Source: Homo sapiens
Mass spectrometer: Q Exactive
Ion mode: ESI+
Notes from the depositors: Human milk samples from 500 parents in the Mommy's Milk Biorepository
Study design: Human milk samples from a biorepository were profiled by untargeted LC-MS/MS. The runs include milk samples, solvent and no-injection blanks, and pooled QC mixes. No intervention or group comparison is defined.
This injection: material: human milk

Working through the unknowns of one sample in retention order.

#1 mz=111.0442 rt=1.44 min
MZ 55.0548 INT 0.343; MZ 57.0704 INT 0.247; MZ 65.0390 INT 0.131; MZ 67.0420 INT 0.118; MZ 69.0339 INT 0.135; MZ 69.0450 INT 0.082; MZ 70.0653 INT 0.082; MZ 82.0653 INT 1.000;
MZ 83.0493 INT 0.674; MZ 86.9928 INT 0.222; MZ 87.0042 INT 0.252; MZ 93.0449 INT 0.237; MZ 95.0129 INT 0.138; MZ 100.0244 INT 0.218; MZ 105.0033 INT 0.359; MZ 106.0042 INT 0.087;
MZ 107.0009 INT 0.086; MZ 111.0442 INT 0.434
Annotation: Ion C6H7O2+, likely [M+H]+ of C6H6O2; structure open.

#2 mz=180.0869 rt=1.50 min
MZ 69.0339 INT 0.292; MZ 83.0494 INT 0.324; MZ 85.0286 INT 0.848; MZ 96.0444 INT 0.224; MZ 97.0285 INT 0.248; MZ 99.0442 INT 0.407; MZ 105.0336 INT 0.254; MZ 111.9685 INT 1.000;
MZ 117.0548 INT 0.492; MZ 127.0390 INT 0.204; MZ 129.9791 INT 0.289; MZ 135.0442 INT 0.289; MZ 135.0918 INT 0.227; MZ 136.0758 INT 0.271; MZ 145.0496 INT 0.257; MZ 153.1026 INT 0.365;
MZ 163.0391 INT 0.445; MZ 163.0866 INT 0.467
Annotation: Ion formula probably C6H14NO5+.

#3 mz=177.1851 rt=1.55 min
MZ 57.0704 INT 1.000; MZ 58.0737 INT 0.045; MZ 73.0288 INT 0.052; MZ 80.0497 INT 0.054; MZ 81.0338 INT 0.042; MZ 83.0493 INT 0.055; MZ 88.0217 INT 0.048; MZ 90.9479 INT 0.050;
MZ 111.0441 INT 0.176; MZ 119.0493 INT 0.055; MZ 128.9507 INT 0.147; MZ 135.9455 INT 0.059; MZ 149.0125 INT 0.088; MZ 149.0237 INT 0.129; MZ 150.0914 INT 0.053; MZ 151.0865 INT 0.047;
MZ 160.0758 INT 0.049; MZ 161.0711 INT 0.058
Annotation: Ion formula probably C10H25O2+. Estimated probability 0.71.
Ranked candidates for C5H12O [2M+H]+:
Methyl tert-butyl ether, COC(C)(C)C (0.30)
something else (0.70)
Peak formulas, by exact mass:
57.0704 C4H9+

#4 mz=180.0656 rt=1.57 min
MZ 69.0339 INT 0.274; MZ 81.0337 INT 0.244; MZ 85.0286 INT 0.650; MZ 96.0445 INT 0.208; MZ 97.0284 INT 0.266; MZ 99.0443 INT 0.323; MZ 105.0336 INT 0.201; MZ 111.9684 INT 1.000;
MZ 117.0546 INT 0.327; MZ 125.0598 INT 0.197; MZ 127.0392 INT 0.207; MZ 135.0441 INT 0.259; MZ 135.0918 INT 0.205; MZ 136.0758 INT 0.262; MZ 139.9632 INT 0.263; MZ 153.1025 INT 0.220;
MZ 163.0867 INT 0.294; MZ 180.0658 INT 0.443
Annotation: Losses from the precursor: CO2 to 136.0758, CH3NO to 135.0441, C2H5NO2 to 105.0336. Fragments with one fitting formula: 136.0758 C8H10NO+, 127.0392 C6H7O3+, 125.0598 C7H9O2+, 99.0443 C5H7O2+, 97.0284 C5H5O2+, 96.0445 C5H6NO+, 85.0286 C4H5O2+, 81.0337 C5H5O+, 69.0339 C4H5O+. Formula: undetermined. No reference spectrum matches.

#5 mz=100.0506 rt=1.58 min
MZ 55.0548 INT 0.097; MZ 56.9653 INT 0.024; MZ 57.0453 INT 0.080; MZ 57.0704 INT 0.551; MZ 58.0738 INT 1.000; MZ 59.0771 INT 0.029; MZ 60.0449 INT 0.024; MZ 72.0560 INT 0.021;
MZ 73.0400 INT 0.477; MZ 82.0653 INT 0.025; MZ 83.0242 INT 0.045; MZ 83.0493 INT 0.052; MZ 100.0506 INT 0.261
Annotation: Ion C3H6N3O+, likely [M+H]+ of C3H5N3O; structure open. Some main peaks are unassigned, so the spectrum may be mixed.

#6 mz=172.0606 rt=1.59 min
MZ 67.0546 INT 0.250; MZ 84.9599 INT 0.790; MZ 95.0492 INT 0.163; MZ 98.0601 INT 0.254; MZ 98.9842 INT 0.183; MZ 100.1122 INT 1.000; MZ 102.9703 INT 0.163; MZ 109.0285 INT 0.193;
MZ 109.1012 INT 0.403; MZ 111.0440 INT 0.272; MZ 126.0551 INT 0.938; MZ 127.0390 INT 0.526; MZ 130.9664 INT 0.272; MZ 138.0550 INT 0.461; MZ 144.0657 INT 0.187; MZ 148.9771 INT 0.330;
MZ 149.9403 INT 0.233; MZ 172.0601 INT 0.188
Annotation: Ion formula C7H10NO4+; adduct and structure open. A better scan would help confirm this.

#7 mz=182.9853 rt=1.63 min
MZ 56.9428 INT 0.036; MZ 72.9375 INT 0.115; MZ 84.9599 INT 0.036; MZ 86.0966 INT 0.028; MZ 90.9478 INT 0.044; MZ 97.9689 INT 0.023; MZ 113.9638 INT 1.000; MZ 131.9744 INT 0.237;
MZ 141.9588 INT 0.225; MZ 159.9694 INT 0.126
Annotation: Reads as inorganic or metal-containing ion. Estimated probability 0.80.

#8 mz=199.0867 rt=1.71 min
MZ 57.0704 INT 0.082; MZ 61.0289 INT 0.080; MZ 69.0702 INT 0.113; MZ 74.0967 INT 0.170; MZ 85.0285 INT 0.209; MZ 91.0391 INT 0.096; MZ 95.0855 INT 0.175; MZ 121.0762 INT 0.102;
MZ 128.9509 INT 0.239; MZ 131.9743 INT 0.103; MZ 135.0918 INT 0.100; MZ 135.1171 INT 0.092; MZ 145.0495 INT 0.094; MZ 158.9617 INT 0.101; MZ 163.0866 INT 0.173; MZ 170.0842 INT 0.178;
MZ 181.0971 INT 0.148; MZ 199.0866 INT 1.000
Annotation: Fragments with one fitting formula: 135.1171 C10H15+, 135.0918 C8H11N2+, 121.0762 C7H9N2+, 95.0855 C7H11+, 69.0702 C5H9+. Formula: undetermined. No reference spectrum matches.

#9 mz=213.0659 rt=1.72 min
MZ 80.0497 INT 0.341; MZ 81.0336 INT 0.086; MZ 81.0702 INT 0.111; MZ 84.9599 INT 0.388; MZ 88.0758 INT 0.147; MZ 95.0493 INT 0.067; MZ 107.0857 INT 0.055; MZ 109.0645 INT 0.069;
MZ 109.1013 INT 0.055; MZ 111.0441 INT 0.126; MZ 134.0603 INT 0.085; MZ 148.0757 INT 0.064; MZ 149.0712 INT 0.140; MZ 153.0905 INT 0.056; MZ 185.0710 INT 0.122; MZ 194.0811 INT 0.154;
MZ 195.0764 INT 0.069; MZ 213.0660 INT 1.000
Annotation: Ion formula probably C12H9N2O2+. A better scan would help confirm this.

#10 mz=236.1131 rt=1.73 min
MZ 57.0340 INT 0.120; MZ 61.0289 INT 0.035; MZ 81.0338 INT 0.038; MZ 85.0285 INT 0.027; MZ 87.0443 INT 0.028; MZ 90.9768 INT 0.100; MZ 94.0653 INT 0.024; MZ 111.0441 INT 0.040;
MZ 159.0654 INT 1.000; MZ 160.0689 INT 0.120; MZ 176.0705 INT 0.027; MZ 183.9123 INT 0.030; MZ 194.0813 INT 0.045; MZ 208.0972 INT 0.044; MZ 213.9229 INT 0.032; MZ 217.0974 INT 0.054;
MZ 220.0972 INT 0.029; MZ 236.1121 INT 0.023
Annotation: Likely triacetin, CC(=O)OCC(COC(C)=O)OC(C)=O (C9H14O6, [M+NH4]+). Estimated probability 0.86.
Ranked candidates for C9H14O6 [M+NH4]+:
triacetin, CC(=O)OCC(COC(C)=O)OC(C)=O (0.86)
something else (0.14)
Peak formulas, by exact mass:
57.0340 C3H5O+
159.0654 C7H11O4+
236.1121 C9H18NO6+ (precursor)

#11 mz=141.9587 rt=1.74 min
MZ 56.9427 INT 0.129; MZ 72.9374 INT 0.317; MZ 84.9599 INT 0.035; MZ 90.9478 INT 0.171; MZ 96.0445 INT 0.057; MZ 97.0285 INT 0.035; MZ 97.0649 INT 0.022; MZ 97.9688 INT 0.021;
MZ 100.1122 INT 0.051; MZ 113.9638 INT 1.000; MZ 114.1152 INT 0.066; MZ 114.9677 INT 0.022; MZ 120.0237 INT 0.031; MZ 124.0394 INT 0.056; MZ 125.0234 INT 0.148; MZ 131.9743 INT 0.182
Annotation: Reads as inorganic or metal-containing ion. Estimated probability 0.80.

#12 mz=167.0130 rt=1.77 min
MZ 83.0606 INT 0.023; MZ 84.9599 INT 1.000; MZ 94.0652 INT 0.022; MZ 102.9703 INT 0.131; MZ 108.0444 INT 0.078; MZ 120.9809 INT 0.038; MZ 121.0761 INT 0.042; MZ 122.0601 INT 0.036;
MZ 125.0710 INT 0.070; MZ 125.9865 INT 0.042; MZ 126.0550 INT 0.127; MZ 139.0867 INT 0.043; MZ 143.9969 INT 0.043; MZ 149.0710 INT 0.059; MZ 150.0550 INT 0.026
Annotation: Probably not a sample metabolite as such: calcium adduct ion, CaC5H7N2O2+. Estimated probability 0.65.

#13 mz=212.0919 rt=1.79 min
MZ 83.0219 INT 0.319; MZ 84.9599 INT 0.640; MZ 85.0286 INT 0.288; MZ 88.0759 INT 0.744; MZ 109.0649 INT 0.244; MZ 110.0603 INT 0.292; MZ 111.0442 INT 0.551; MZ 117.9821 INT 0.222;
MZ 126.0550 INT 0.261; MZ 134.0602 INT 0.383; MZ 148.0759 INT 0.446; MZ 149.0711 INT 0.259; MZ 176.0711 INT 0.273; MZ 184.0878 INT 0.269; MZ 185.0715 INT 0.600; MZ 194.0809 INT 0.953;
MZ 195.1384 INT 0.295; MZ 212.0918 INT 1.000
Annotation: Losses from the precursor: H2O to 194.0809, 2 H2O to 176.0711, CH2O2 + H2O to 148.0759. Fragments with one fitting formula: 126.0550 C6H8NO2+, 111.0442 C6H7O2+, 110.0603 C6H8NO+, 109.0649 C7H9O+, 88.0759 C4H10NO+, 85.0286 C4H5O2+. Formula: undetermined. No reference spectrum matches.

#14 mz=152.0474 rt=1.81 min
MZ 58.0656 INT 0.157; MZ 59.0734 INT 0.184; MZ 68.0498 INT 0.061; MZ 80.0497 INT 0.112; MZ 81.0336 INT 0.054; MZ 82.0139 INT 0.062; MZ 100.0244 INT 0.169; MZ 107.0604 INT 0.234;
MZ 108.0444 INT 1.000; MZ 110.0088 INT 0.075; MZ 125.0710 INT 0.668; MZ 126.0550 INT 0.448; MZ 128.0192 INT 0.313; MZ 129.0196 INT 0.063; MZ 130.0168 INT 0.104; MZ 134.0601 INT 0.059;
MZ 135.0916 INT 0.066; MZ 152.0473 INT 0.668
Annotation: Ion formula probably C6H11KNO+. This ion alone may not settle the call. Some main peaks are unassigned, so the spectrum may be mixed.

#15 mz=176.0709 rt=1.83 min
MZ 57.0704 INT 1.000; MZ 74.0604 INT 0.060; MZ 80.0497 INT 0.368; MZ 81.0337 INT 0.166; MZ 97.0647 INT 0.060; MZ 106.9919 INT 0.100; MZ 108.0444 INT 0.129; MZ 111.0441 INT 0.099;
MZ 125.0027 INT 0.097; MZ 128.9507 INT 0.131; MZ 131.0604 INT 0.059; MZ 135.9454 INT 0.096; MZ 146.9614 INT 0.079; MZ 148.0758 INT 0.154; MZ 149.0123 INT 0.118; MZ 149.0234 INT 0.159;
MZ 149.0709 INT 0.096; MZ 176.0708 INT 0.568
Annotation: Ion formula C10H10NO2+; adduct and structure open. A better scan would help confirm this.
